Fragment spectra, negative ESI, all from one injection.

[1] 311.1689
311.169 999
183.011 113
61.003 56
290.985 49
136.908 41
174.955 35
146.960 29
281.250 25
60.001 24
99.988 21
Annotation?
Best ion formula, uncertain: C17H27O3S-. A better scan would help confirm this. RT = 19.2 min

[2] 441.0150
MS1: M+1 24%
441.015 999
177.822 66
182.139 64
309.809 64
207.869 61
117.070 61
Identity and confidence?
Reads as inorganic or metal-containing ion. Confidence 0.65. RT = 19.4 min

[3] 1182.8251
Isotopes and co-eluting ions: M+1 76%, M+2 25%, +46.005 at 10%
217.156 999 C10H21N2O3-
217.135 600 C13H17N2O-
742.903 369
388.060 363
1001.212 354
931.617 342
146.840 328
Best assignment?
Best ion formula, uncertain: C62H108N11O11-. Another ion of the same compound would help confirm this. Confidence 0.68. RT = 19.4 min

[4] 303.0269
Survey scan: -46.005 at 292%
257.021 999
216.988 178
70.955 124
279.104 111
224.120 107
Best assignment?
Reads as inorganic or metal-containing ion. A better scan would help confirm this. Confidence 0.78. RT = 19.4 min

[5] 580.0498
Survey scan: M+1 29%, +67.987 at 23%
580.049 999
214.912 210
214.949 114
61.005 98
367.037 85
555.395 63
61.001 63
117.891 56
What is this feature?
Reads as inorganic or metal-containing ion. A better scan would help confirm this. Confidence 0.78. RT = 19.4 min

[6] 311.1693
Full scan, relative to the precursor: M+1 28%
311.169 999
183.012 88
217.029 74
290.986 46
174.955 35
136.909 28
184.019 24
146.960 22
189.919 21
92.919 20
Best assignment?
Ion formula C17H27O3S-; adduct and structure open. A better scan would help confirm this. RT = 19.4 min

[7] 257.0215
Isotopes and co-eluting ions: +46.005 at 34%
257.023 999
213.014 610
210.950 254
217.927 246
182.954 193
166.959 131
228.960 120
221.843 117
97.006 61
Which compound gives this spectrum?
Probably not a sample metabolite as such: nickel adduct ion, NiC6H16N2O3Cl-. Confidence 0.73. RT = 19.5 min

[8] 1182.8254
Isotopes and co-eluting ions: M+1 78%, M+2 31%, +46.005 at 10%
217.149 999 C14H19NO-•
304.121 216
125.904 211
138.934 196
82.998 186 H3O5-
What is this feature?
Best ion formula, uncertain: C62H108N11O11-. Another ion of the same compound would help confirm this. Confidence 0.70. RT = 19.6 min

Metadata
Organism: Mus musculus
Mass spectrometer: Thermo Q Exactive HF-X Orbitrap
Study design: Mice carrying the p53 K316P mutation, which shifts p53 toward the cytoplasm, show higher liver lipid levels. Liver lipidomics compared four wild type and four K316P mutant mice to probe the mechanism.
Preparation in this study: Flash-frozen liver crushed, extracted with water/methanol/MTBE with EquiSplash internal standard, reconstituted in IPA; RP C18 BEH LC, positive/negative switching, top 5 DDA on Q Exactive.
Method: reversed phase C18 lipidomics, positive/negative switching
Strain: C57BL/6J
Genotype: wild type
Material: liver
Extract: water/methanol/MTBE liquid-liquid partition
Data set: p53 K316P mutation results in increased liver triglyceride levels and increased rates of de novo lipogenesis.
